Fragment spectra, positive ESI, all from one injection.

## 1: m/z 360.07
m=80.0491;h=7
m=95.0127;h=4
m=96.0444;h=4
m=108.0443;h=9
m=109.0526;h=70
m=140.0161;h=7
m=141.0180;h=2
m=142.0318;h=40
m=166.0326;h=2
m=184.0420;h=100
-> By mass alone: 108.0443 C6H6NO+, 80.0491 C5H6N+. Elutes at 663 s.

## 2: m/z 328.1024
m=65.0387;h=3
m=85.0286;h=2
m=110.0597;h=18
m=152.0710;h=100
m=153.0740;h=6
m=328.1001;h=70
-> By mass alone: 152.0710 C8H10NO2+, 110.0597 C6H8NO+. Elutes at 617 s.

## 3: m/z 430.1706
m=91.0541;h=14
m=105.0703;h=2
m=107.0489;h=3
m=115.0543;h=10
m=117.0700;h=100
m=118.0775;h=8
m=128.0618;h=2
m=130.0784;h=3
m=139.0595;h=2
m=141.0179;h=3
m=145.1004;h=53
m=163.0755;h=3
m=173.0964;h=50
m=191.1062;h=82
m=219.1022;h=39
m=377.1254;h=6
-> By mass alone: 117.0700 C9H9+, 115.0543 C9H7+, 91.0541 C7H7+. Elutes at 674 s.

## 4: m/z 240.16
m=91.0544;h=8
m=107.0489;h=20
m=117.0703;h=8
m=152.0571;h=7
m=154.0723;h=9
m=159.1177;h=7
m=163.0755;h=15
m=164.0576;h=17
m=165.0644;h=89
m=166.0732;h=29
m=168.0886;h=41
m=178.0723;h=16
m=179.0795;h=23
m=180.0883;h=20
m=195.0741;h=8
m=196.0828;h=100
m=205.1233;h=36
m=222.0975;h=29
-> By mass alone: 107.0489 C7H7O+, 91.0544 C7H7+. Elutes at 657 s.

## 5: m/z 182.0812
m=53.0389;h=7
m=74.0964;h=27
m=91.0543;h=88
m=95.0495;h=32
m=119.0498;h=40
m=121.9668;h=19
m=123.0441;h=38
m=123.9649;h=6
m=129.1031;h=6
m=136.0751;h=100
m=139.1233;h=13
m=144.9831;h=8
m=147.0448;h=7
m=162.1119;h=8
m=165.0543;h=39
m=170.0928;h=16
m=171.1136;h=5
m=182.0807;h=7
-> By mass alone: 123.0441 C7H7O2+, 95.0495 C6H7O+, 91.0543 C7H7+, 53.0389 C4H5+. Elutes at 686 s.

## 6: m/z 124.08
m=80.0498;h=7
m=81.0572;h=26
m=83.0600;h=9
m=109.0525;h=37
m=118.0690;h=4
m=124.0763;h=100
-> Not annotated. Elutes at 836 s.

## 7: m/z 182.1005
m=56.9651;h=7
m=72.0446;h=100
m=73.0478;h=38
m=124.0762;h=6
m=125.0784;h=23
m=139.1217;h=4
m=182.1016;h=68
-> Ion formula C9H13N2O2+; adduct and structure open. What was isolated is the M+1 isotope of that ion. Estimated probability 0.96. Elutes at 850 s.

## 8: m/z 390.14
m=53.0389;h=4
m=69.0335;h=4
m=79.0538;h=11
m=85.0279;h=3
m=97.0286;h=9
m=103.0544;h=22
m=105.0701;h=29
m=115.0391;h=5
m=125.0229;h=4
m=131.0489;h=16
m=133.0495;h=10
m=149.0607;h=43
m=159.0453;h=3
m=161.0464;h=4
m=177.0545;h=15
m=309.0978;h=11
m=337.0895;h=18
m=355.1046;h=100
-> By mass alone: 133.0495 C5H9O4+, 131.0489 C9H7O+, 105.0701 C8H9+, 103.0544 C8H7+, 97.0286 C5H5O2+, 79.0538 C6H7+. Elutes at 633 s.

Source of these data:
Species: Homo sapiens
Mass spectrometer: Q Exactive
Study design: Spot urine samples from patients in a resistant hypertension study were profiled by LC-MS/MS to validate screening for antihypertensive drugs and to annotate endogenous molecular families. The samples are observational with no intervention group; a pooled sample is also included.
Smoking: NonSmoker
Material: urine
Extract: chloroform/methanol/water (1:3:1)
Method: pHILIC, Q Exactive, positive mode MS/MS
Clinical group: resistant hypertension patients
Study: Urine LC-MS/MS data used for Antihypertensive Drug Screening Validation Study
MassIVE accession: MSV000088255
